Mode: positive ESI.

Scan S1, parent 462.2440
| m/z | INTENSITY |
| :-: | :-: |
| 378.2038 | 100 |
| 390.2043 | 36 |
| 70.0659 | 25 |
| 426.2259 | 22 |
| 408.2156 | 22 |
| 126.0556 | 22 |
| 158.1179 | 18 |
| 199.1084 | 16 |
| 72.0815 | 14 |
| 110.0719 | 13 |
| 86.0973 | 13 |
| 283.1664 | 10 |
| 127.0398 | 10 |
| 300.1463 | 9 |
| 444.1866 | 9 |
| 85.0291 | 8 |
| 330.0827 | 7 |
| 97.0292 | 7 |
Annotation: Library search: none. Formula candidates: C20H36N3O9+ (93% of fragment height). Top candidate: [M+H]+ of C20H35N3O9. If C20H36N3O9+: assigned ions: 426.2259 C20H32N3O7+, 408.2156 C20H30N3O6+, 390.2043 C20H28N3O5+, 378.2038 C19H28N3O5+, 300.1463 C14H22NO6+, 283.1664 C14H23N2O4+, 199.1084 C9H15N2O3+, 158.1179 C8H16NO2+, 127.0398 C6H7O3+, 126.0556 C6H8NO2+, 110.0719 C5H8N3+, 97.0292 C5H5O2+, 86.0973 C5H12N+, 85.0291 C4H5O2+, 72.0815 C4H10N+, 70.0659 C4H8N+. Mass differences fit 2 H2O to 426.2259, 3 H2O to 408.2156. Elutes at 5.9 min.

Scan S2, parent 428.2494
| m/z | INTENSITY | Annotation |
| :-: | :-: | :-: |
| 70.0660 | 100 | C4H8N+ |
| 169.0977 | 74 | C8H13N2O2+ |
| 72.0816 | 61 | C4H10N+ |
| 171.1497 | 45 | C9H19N2O+ |
| 86.0972 | 44 | C5H12N+ |
| 147.0769 | 39 | C5H11N2O3+ |
| 199.1446 | 36 | C10H19N2O2+ |
| 187.1085 | 35 | C8H15N2O3+ |
| 110.0718 | 31 | C5H8N3+ |
| 116.0711 | 31 | C5H10NO2+ |
| 213.0880 | 29 | C9H13N2O4+ |
| 230.1146 | 26 | C9H16N3O4+ |
| 195.0769 | 26 | C9H11N2O3+ |
| 188.1118 | 24 |  |
| 410.2032 | 21 |  |
| 84.0813 | 17 | C5H10N+ |
| 84.0452 | 17 | C4H6NO+ |
| 260.1614 | 17 | C11H22N3O4+ |
Annotation: Ion C19H34N5O6+, likely [M+H]+ of C19H33N5O6; structure open. Confidence 0.82. Elutes at 5.9 min.

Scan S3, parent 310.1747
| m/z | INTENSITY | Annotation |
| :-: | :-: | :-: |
| 264.1239 | 100 |  |
| 292.1182 | 86 |  |
| 120.0813 | 43 | C8H10N+ |
| 166.0867 | 33 | C9H12NO2+ |
| 96.0450 | 26 | C5H6NO+ |
| 132.0812 | 21 | C9H10N+ |
| 246.1128 | 21 |  |
| 244.0972 | 18 |  |
| 178.0865 | 16 | C10H12NO2+ |
| 97.0290 | 14 | C5H5O2+ |
| 162.0915 | 14 | C10H12NO+ |
| 127.0394 | 14 | C6H7O3+ |
| 143.0582 | 12 |  |
| 161.0692 | 12 | C7H10N2NaO+ |
| 70.0659 | 11 | C4H8N+ |
| 181.0977 | 11 | C9H13N2O2+ |
| 114.0555 | 10 | C5H8NO2+ |
| 163.0867 | 10 | C9H11N2O+ |
Annotation: Ion C13H25N3NaO4+, likely [M+Na]+ of C13H25N3O4; structure open. This ion alone may not settle the call. Confidence 0.82. Elutes at 5.9 min.

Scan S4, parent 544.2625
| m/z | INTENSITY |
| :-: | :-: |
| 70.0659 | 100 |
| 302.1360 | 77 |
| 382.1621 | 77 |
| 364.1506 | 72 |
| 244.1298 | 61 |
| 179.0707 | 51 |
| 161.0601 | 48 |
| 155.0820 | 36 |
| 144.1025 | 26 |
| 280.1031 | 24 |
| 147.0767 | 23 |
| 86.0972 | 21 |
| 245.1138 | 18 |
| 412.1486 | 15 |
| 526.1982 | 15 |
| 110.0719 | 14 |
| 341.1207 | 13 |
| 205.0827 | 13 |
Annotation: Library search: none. No formula scored well. Fragments with one fitting formula: 155.0820 C7H11N2O2+, 147.0767 C5H11N2O3+, 144.1025 C7H14NO2+, 110.0719 C5H8N3+, 86.0972 C5H12N+, 70.0659 C4H8N+. Elutes at 5.9 min.

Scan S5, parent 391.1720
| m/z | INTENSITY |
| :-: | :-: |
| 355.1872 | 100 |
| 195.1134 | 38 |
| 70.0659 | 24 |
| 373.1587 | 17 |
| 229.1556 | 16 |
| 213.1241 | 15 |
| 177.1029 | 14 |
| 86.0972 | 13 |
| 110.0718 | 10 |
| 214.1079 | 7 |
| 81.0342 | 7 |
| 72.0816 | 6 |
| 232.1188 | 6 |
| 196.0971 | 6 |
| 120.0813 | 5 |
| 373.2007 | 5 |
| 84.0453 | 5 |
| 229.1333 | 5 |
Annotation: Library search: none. No formula scored well. Fragments with one fitting formula: 120.0813 C8H10N+, 110.0718 C5H8N3+, 86.0972 C5H12N+, 81.0342 C5H5O+, 72.0816 C4H10N+, 70.0659 C4H8N+. Elutes at 5.9 min.

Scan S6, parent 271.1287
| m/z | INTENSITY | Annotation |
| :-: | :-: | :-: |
| 271.1303 | 100 | C12H19N2O5+ (precursor) |
| 156.0773 | 68 |  |
| 70.0659 | 66 | C4H8N+ |
| 86.0972 | 62 | C5H12N+ |
| 72.0816 | 58 | C4H10N+ |
| 253.1201 | 56 | C12H17N2O4+ |
| 144.1025 | 45 | C7H14NO2+ |
| 89.0428 | 36 |  |
| 84.0816 | 35 | C5H10N+ |
| 84.0452 | 30 | C4H6NO+ |
| 110.0720 | 29 |  |
| 116.0713 | 29 | C5H10NO2+ |
| 109.0290 | 27 | C6H5O2+ |
| 225.1606 | 25 |  |
| 185.0930 | 24 | C8H13N2O3+ |
| 81.0341 | 24 | C5H5O+ |
| 225.1235 | 23 | C11H17N2O3+ |
| 97.0291 | 23 | C5H5O2+ |
Annotation: Best ion formula, uncertain: C12H19N2O5+. Confidence 0.87. Elutes at 5.9 min.

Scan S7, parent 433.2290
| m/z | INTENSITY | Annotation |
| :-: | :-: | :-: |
| 72.0816 | 100 | C4H10N+ |
| 86.0972 | 90 | C5H12N+ |
| 70.0659 | 69 | C4H8N+ |
| 110.0719 | 51 | C5H8N3+ |
| 269.1138 | 51 | C12H17N2O5+ |
| 415.1517 | 50 |  |
| 355.1287 | 39 |  |
| 274.1409 | 29 | C11H20N3O5+ |
| 201.1234 | 28 | C9H17N2O3+ |
| 173.1291 | 27 | C8H17N2O2+ |
| 216.1238 | 25 | C10H18NO4+ |
| 320.1453 | 25 |  |
| 198.1131 | 23 | C10H16NO3+ |
| 201.0878 | 23 | C8H13N2O4+ |
| 116.0712 | 22 | C5H10NO2+ |
| 183.1129 | 22 | C9H15N2O2+ |
| 297.1819 | 21 | C15H25N2O4+ |
| 251.1033 | 21 |  |
Annotation: Ion C18H33N4O8+, likely [M+H]+ of C18H32N4O8; structure open. Confidence 0.73. Elutes at 5.9 min.
Structure candidates for C18H32N4O8 [M+H]+, most likely first: O=C(O)CN1CCCN(CC(=O)O)CCN(CC(=O)O)CCCN(CC(=O)O)CC1 0.38; Asp-Leu-Val-Ser, CC(C)CC(NC(=O)C(N)CC(=O)O)C(=O)NC(C(=O)NC(CO)C(=O)O)C(C)C 0.04; something else 0.58

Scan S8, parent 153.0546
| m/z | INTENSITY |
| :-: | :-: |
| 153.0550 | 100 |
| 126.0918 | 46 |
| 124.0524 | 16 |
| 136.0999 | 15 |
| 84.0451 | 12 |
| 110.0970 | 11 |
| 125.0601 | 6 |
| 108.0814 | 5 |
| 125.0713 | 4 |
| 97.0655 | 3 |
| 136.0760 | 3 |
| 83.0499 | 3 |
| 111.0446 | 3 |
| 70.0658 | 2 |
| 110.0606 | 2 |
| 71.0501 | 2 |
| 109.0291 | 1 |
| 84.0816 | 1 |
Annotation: Best ion formula, uncertain: C8H9O3+. Elutes at 5.9 min.

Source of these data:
Source given for the study: cereal vinegar sediment (food)
Mass spectrometer: Q Exactive HF-X
Method: positive mode, HSS T3, Q Exactive HF-X
Material: cereal vinegar sediment
Extract: 80% methanol
Title: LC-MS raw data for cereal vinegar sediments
Tags: cereal vinegar sediment, LC-MS
